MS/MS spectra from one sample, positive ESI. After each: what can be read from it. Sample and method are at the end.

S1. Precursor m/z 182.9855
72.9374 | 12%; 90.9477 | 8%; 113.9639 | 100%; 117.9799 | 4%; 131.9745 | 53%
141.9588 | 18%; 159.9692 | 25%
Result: Reads as inorganic or metal-containing ion. Elutes at 0.1 min.

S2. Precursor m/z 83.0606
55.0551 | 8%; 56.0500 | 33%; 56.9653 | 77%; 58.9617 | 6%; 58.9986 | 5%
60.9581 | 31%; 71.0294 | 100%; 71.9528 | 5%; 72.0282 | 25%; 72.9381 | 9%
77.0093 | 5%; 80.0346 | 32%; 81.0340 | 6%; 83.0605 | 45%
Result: Precursor loses HCN to 56.0500. Best ion formula, uncertain: C4H7N2+. This scan alone may not settle the call. Much of the strong signal is not assigned to this ion. Elutes at 0.2 min.

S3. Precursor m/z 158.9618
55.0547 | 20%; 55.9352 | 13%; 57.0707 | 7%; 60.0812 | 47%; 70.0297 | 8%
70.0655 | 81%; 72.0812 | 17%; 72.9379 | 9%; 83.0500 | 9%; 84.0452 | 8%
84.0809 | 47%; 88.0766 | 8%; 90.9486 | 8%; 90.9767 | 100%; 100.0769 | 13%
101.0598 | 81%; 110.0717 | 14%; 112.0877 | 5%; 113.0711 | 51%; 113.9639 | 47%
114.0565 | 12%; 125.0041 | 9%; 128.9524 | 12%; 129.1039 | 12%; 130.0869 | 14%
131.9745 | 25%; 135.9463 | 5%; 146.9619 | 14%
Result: Probably not a sample metabolite as such: iron adduct ion, FeC3H5NO3+. This scan alone may not settle the call. Elutes at 0.3 min.

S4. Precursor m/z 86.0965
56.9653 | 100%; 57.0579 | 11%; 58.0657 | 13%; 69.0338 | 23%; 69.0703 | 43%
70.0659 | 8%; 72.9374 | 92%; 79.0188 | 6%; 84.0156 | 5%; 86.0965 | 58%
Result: Precursor loses NH3 to 69.0703, C2H4 to 58.0657. Composition C5H12N+; not identified further. Possibly formed in the source. Much of the strong signal is not assigned to this ion. Elutes at 0.5 min.

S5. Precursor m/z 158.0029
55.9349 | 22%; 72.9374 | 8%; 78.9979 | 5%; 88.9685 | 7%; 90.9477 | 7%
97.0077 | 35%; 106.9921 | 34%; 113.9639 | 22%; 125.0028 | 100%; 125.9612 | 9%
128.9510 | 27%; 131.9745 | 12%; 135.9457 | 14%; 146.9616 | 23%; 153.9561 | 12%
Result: Reads as inorganic or metal-containing ion. This scan alone may not settle the call. Elutes at 0.7 min.

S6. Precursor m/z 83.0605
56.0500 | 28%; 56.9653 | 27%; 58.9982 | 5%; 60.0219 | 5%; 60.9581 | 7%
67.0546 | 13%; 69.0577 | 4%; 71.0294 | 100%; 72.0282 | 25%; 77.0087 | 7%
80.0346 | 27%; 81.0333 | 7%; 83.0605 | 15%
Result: Precursor loses HCN to 56.0500. Best ion formula, uncertain: C4H7N2+. The call may need more than this one scan. Much of the strong signal is not assigned to this ion. Elutes at 0.7 min.

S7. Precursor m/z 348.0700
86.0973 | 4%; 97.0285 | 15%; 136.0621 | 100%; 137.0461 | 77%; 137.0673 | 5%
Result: [M+H]+ of C10H14N5O7P, probably adenosine 5'-monophosphate, Nc1ncnc2c1ncn2C1OC(COP(=O)(O)O)C(O)C1O. Likely class: Purine nucleotides. Elutes at 0.7 min.
Candidates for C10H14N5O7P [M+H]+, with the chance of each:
- 79% adenosine 5'-monophosphate, Nc1ncnc2c1ncn2C1OC(COP(=O)(O)O)C(O)C1O
- 3% 3'-AMP, Nc1ncnc2c1ncn2C1OC(CO)C(OP(=O)(O)O)C1O
- 18% something else

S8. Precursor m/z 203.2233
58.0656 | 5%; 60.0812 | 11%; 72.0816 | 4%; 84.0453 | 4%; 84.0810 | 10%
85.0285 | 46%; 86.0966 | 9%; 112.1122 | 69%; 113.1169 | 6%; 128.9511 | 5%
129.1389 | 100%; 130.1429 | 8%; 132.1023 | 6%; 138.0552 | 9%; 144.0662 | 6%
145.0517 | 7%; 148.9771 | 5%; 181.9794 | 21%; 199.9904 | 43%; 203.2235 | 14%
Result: C10H26N4, seen as [M+H]+; assigned to Spermine, NCCCNCCCCNCCCN. Much of the strong signal is not assigned to this ion. Elutes at 0.7 min.

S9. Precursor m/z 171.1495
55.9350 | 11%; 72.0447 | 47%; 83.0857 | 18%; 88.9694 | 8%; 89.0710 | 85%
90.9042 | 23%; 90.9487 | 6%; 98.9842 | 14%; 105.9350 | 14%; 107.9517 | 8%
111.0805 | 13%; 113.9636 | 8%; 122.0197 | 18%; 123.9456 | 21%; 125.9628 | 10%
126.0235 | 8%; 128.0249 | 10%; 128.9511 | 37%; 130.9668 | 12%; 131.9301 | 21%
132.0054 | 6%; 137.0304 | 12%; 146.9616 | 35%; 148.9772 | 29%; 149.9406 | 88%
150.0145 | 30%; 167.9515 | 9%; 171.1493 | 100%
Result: Best ion formula, uncertain: C9H19N2O+. Much of the strong signal is not assigned to this ion. Elutes at 0.7 min.

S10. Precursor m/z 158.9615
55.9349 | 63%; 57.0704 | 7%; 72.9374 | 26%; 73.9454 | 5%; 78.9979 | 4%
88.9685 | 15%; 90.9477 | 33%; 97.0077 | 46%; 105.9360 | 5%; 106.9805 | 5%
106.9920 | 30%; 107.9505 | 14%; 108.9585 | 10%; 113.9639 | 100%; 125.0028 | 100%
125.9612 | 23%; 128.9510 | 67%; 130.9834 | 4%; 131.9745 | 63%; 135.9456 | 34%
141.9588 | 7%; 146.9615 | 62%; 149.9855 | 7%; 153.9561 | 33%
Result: Reads as inorganic or metal-containing ion. Elutes at 0.9 min.

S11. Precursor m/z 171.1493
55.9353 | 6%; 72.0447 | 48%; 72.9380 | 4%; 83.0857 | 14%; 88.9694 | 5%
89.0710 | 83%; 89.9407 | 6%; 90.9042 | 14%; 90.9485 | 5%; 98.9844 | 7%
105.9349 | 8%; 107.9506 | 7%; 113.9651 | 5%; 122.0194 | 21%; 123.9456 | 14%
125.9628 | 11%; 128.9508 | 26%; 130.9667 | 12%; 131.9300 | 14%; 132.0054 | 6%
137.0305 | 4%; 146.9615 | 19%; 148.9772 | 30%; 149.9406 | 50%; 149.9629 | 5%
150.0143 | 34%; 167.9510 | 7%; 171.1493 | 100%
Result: Ion C9H19N2O+, likely [M+H]+ of C9H18N2O; structure open. Elutes at 0.9 min.

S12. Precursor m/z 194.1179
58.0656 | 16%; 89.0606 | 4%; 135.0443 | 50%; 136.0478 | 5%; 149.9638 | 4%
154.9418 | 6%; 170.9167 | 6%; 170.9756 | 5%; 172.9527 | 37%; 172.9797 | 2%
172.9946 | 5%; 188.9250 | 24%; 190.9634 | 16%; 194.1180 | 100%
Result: Precursor loses C3H9N to 135.0443. Best ion formula, uncertain: C11H16NO2+. Elutes at 0.9 min.

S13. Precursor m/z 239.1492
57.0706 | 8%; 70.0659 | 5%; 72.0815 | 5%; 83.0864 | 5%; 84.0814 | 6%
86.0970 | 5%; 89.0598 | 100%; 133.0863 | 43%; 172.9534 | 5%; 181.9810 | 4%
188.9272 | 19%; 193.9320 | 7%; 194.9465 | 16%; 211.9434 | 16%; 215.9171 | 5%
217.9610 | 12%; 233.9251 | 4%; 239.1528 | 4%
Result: [M+H]+ of C10H22O6; best candidate, uncertain: pentaethylene glycol, OCCOCCOCCOCCOCCO. Elutes at 1.0 min.
Candidates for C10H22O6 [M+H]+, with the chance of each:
- 70% pentaethylene glycol, OCCOCCOCCOCCOCCO
- 30% something else

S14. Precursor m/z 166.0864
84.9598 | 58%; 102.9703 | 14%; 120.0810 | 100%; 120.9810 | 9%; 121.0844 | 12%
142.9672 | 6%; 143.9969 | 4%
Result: Precursor loses CH2O2 to 120.0810. [M+H]+ of C9H11NO2, probably Phenylalanine, NC(Cc1ccccc1)C(=O)O. This scan alone may not settle the call. Elutes at 1.0 min.
Candidates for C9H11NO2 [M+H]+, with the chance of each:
- 83% Phenylalanine, NC(Cc1ccccc1)C(=O)O
- 17% something else

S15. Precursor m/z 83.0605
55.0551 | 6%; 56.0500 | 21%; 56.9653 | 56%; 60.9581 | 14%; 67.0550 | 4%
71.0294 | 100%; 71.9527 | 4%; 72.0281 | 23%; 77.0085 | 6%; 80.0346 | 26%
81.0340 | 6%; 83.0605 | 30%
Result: Precursor loses HCN to 56.0500. Best ion formula, uncertain: C4H7N2+. The call may need more than this one scan. Much of the strong signal is not assigned to this ion. Elutes at 1.0 min.

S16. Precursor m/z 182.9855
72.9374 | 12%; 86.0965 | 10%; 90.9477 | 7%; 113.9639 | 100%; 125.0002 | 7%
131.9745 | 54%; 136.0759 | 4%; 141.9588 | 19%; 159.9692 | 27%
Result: Reads as inorganic or metal-containing ion. Elutes at 1.0 min.

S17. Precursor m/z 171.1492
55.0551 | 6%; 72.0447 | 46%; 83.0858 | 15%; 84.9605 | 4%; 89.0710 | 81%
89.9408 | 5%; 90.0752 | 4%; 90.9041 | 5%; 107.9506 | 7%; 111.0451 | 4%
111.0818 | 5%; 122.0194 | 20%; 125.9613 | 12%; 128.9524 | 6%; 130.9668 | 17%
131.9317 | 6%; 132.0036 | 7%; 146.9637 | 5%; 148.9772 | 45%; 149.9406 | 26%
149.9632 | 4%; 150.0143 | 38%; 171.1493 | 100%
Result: Composition C9H19N2O+; not identified further. This scan alone may not settle the call. Elutes at 1.1 min.

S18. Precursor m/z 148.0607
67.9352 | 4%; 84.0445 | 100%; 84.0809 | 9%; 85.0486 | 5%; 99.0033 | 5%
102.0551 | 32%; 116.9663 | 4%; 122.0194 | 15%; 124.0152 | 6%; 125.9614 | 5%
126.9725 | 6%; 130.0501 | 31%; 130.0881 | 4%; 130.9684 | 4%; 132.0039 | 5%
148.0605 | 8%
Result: Precursor loses H2O to 130.0501, CH2O2 to 102.0551, CH2O2 + H2O to 84.0445. Fragments with one fitting formula: 130.0501 C5H8NO3+, 102.0551 C4H8NO2+, 84.0445 C4H6NO+. Often a marker: 84.0445 (glutamate or glutamine fragment); isomers are possible. No confident formula. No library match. Elutes at 1.1 min.

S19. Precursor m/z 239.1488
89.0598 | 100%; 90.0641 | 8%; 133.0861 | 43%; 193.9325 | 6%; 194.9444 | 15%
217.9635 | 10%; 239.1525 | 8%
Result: [M+H]+ of C10H22O6, probably pentaethylene glycol, OCCOCCOCCOCCOCCO. Likely class: Organooxygen compounds. Elutes at 1.1 min.
Candidates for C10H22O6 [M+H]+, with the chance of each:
- 76% pentaethylene glycol, OCCOCCOCCOCCOCCO
- 24% something else

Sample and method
Sample origin: Mus musculus
Instrument: Q-Exactive
Preparation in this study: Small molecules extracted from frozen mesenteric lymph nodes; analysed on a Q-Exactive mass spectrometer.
Material: mesenteric lymph node
Treatment: room air control
Time: 4 weeks
Latitude and longitude as deposited: 32.84 N, 117.26 W
Genotype: LDLR knockout
Medium: high-fat diet
Project: Mouse Mesenteric Lymph Node Metabolites
